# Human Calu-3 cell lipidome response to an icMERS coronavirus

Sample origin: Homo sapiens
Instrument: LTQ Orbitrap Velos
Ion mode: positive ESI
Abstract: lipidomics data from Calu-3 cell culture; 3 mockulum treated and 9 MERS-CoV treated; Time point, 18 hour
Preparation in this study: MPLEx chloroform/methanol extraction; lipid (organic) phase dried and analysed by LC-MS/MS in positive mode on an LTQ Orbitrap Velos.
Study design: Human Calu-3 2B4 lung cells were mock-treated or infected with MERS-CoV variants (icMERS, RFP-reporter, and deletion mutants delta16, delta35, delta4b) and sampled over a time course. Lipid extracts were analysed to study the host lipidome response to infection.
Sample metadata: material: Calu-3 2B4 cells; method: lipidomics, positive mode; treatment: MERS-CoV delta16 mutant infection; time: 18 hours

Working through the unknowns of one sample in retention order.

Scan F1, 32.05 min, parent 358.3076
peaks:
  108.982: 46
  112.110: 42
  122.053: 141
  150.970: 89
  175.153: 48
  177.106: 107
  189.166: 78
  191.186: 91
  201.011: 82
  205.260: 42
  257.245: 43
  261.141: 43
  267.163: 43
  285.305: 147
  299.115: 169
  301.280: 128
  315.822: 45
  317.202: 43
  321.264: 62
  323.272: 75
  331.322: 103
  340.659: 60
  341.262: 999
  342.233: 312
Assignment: Ion formula probably C22H41NNaO+. Another ion of the same compound would help confirm this. Some main peaks are unassigned, so the spectrum may be mixed.

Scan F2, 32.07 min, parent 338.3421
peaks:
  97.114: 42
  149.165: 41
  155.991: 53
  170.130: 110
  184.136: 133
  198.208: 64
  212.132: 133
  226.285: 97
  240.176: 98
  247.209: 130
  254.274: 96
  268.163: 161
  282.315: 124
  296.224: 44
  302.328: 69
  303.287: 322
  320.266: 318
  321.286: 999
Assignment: Ion formula probably C22H44NO+. This scan alone may not settle the call. Some main peaks are unassigned, so the spectrum may be mixed.

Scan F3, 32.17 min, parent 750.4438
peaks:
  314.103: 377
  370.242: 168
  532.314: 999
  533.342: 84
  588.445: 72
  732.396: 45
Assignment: C44H61N3NaO6+; most likely C44H61N3O6 as [M+Na]+. No structure assigned. This scan alone may not settle the call. (p = 0.80).
Annotated peaks: 533.342: C38H45O2+ | 532.314: C30H43N3NaO4+ | 314.103: C17H16NO5+
Ranked candidates for C44H61N3O6 [M+Na]+: CC(C)(C)c1cc(Cn2c(=O)n(Cc3cc(C(C)(C)C)c(O)c(C(C)(C)C)c3)c(=O)n(Cc3cc(C(C)(C)C)c(O)c(C(C)(C)C)c3)c2=O)ccc1O: 17% | something else: 83%

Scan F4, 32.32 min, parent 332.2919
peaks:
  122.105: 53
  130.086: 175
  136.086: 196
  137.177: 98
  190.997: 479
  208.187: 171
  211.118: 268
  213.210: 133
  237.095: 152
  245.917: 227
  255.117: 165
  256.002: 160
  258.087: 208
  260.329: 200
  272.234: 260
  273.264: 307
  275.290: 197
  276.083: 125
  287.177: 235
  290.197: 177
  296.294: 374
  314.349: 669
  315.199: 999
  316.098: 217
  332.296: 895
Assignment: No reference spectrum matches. Formula: undetermined. Low-mass fragments fit 130.086 C6H12NO2+.

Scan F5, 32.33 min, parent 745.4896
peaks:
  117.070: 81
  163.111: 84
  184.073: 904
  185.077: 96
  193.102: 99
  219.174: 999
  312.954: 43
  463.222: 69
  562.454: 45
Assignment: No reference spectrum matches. Tentative formulas, best first: C42H70N2O7P+ (score 0.23, explains 73%). Low-mass fragments fit 117.070 C9H9+.

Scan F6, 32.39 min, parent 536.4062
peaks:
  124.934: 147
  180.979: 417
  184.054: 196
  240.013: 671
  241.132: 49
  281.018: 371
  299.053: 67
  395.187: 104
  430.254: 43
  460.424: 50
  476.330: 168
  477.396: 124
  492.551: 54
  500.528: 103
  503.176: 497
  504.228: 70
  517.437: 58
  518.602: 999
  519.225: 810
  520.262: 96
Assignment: Composition C28H59NO6P+; not identified further. This scan alone may not settle the call.

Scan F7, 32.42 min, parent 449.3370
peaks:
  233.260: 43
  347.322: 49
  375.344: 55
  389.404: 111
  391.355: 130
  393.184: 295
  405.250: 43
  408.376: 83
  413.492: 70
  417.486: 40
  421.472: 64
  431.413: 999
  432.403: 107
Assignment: Ion formula probably C26H45N2O4+. This scan alone may not settle the call. Some main peaks are unassigned, so the spectrum may be mixed.

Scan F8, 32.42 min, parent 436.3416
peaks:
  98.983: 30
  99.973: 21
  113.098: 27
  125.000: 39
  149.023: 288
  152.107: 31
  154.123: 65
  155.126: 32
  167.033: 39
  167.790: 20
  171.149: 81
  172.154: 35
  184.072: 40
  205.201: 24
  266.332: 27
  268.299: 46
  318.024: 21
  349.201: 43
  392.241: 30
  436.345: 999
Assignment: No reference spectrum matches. Formula: undetermined. Low-mass fragments fit 171.149 C9H19N2O+, 154.123 C9H16NO+, 152.107 C9H14NO+.

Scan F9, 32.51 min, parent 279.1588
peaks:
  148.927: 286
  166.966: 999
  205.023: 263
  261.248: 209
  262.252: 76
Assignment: Composition C16H23O4+; not identified further. This scan alone may not settle the call. Some main peaks are unassigned, so the spectrum may be mixed.

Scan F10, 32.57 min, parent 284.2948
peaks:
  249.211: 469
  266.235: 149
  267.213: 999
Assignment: Ion formula probably C18H38NO+. Some main peaks are unassigned, so the spectrum may be mixed.

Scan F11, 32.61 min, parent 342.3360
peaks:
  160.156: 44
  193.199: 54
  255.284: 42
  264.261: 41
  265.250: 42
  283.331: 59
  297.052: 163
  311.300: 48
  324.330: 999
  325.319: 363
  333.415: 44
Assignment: Ion formula probably C21H44NO2+.

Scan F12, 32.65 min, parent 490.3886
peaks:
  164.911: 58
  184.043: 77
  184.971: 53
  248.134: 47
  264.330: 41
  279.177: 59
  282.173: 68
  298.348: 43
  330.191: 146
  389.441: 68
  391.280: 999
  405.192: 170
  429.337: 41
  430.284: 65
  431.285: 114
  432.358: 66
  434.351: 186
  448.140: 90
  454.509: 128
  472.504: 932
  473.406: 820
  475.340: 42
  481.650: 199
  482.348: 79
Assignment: Ion formula probably C30H52NO4+. Some main peaks are unassigned, so the spectrum may be mixed.

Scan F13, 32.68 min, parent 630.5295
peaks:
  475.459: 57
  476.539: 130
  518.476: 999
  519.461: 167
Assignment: Likely inorganic or metal-containing ion. This scan alone may not settle the call. (p = 0.78)

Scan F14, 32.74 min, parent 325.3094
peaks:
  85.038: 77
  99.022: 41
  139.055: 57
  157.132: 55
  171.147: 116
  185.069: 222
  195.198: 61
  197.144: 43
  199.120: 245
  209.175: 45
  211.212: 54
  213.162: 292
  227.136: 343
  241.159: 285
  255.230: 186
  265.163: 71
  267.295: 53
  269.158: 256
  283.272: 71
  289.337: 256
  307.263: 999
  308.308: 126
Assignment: Ion formula probably C21H41O2+. This scan alone may not settle the call. Some main peaks are unassigned, so the spectrum may be mixed.

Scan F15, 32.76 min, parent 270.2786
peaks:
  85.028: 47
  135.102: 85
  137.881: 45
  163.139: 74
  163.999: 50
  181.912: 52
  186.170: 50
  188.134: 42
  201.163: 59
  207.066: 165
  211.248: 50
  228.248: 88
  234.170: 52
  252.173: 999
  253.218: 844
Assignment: Ion formula probably C17H36NO+. This scan alone may not settle the call. Some main peaks are unassigned, so the spectrum may be mixed.
